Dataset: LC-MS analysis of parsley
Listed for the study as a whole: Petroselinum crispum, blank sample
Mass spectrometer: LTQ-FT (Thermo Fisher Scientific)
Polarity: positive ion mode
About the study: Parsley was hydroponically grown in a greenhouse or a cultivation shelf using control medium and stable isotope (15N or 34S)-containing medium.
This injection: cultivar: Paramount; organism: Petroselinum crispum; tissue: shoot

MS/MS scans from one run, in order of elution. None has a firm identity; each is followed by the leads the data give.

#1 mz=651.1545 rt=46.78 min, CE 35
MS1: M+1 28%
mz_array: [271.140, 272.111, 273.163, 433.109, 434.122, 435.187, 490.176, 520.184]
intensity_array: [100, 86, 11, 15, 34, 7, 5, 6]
label: [null, null, "C21H21+", null, "C21H22O10+•", null, null, null]
Call: Composition C29H31O17+; not identified further. A better scan would help confirm this. Confidence 0.97.

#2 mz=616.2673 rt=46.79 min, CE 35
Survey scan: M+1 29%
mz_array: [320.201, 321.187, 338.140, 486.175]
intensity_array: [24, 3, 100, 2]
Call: Ranked ion formulas (unconfirmed): C32H43NO9P+, score 0.18. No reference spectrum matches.

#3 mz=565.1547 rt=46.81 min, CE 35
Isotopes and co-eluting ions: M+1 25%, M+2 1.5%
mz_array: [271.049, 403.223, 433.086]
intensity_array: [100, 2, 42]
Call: Tentative composition C26H29O14+. A better scan would help confirm this. Much of the strong signal is not assigned to this ion.

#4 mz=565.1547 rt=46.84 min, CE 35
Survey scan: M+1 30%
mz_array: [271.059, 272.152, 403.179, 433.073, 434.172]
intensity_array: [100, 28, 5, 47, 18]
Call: Tentative composition C26H29O14+. A better scan would help confirm this.

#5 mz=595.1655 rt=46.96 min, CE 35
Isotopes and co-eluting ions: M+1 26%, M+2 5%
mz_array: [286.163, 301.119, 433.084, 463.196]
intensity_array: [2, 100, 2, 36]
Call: Composition C27H31O15+; not identified further. A better scan would help confirm this.

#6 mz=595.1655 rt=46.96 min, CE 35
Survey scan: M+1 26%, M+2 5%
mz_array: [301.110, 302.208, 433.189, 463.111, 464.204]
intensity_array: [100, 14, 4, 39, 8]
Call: Composition C27H31O15+; not identified further. A better scan would help confirm this.

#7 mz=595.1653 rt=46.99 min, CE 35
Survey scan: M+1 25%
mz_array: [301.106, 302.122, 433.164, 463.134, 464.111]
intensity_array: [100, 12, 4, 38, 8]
label: ["C17H17O5+", null, null, null, null]
Call: Composition C27H31O15+; not identified further. A better scan would help confirm this. Confidence 0.95.

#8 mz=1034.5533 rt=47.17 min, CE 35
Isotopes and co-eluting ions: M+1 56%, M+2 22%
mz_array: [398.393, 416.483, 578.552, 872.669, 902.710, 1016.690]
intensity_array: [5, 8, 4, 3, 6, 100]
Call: Tentative composition C50H84NO21+. Much of the strong signal is not assigned to this ion.

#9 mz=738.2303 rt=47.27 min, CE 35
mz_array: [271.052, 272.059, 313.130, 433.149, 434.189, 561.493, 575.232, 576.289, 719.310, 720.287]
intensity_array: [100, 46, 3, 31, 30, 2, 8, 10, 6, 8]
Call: Ranked ion formulas (unconfirmed): C39H41KNO11+, score 0.29; C42H37NNaO10+, score 0.19. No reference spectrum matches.

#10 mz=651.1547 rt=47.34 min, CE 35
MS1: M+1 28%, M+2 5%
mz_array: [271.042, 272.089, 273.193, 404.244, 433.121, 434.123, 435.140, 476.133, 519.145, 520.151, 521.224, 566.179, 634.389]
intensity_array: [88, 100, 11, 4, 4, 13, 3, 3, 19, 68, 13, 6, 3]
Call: Tentative composition C29H31O17+. A better scan would help confirm this.

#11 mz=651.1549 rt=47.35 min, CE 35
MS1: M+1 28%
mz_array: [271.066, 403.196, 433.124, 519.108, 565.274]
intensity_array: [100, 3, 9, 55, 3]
label: ["C8H15O10+", null, null, null, null]
Call: Tentative composition C29H31O17+. A better scan would help confirm this. Confidence 0.70.
Ranked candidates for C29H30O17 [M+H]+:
Malonylapiin, O=C(O)CC(=O)OCC1OC(Oc2cc(O)c3c(=O)cc(-c4ccc(O)cc4)oc3c2)C(OC2OCC(O)(CO)C2O)C(O)C1O (0.17)
not listed (0.83)

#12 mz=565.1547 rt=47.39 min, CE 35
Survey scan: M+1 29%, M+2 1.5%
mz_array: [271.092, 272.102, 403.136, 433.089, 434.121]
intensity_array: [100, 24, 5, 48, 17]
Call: Tentative composition C26H29O14+. A better scan would help confirm this. Much of the strong signal is not assigned to this ion.

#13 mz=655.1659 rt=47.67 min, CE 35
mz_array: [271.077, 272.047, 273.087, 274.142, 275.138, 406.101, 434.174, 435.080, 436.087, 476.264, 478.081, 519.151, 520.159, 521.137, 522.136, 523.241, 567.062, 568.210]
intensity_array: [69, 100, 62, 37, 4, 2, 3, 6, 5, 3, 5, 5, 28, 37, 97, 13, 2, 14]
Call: Ranked ion formulas (unconfirmed): C24H37N2O15P2+, score 0.21. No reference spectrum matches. The spectrum may be mixed.

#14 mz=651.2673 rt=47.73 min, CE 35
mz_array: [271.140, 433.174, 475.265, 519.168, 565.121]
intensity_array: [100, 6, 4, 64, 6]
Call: Ranked ion formulas (unconfirmed): C36H40N2NaO8+, score 0.28. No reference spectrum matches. The spectrum may be mixed.

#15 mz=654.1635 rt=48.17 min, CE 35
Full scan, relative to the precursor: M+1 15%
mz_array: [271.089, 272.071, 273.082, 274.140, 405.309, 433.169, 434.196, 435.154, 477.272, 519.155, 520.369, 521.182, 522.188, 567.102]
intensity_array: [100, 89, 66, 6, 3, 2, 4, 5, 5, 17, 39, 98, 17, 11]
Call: Ranked ion formulas (unconfirmed): C20H36N3O19S+, score 0.40. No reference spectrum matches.

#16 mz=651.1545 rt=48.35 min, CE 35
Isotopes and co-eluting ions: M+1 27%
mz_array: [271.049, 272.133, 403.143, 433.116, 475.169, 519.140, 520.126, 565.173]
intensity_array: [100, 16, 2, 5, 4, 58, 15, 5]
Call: Composition C29H31O17+; not identified further. A better scan would help confirm this. Much of the strong signal is not assigned to this ion.

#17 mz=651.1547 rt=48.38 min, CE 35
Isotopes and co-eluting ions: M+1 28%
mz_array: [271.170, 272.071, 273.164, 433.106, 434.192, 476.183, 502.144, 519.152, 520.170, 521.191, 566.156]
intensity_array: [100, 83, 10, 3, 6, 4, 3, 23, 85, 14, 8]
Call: Composition C29H31O17+; not identified further. A better scan would help confirm this.

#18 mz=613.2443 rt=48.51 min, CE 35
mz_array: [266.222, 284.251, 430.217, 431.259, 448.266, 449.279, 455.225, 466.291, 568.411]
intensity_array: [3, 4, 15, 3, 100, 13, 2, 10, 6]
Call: Ranked ion formulas (unconfirmed): C32H36F3N4O3S+, score 0.20. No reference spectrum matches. The spectrum may be mixed.

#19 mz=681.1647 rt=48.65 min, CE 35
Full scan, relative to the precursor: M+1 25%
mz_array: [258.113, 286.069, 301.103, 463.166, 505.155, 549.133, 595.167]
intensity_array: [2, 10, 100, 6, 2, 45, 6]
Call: Tentative composition C30H33O18+. A better scan would help confirm this.

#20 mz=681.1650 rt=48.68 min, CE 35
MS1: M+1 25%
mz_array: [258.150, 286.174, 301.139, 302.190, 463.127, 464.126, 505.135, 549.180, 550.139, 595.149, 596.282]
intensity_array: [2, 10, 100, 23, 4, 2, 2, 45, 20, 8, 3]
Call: Tentative composition C30H33O18+. A better scan would help confirm this. Much of the strong signal is not assigned to this ion.

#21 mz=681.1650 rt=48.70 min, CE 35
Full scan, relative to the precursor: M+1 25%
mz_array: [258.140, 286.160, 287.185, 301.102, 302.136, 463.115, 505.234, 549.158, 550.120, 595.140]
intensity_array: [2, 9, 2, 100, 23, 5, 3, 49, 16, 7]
label: [null, null, null, "C24H13+", "C14H22O7+•", null, null, null, null, null]
Call: Tentative composition C30H33O18+. A better scan would help confirm this. Confidence 0.73.
Ranked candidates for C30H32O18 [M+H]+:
Chrysoeriol 7-O-(6''-malonyl-apiosyl-glucoside), COc1cc(-c2cc(=O)c3c(O)cc(OC4OC(COC(=O)CC(=O)O)C(O)C(O)C4OC4OCC(O)(CO)C4O)cc3o2)ccc1O (0.10)
not listed (0.90)

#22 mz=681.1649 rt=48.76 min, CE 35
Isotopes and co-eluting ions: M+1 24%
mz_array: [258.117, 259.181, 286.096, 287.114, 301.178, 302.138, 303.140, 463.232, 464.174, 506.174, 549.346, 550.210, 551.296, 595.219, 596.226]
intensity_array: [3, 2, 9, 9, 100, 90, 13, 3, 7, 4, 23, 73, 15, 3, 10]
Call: Tentative composition C30H33O18+. A better scan would help confirm this.

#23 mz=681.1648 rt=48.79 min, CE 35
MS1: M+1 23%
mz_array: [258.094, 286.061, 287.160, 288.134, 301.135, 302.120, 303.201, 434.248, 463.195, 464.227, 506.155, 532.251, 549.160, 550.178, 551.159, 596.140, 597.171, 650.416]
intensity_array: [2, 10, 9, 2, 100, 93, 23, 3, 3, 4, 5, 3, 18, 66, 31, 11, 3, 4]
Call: Tentative composition C30H33O18+. A better scan would help confirm this. Much of the strong signal is not assigned to this ion.

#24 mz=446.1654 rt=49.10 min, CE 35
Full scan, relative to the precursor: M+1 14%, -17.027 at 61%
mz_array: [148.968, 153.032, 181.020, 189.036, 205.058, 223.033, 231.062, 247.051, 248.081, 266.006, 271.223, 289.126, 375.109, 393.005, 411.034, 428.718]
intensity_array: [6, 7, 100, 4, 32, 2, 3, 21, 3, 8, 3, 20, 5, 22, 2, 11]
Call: Ranked ion formulas (unconfirmed): C16H30N3NaO8P+, score 0.28. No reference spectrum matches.

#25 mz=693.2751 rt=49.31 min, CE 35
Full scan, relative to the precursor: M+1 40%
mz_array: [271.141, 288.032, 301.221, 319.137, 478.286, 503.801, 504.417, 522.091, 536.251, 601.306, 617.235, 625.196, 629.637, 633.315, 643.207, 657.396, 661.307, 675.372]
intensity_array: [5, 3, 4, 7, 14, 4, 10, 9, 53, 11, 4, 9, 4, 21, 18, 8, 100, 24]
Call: Ranked ion formulas (unconfirmed): C42H40F3N2O2S+, score 0.30. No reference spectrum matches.
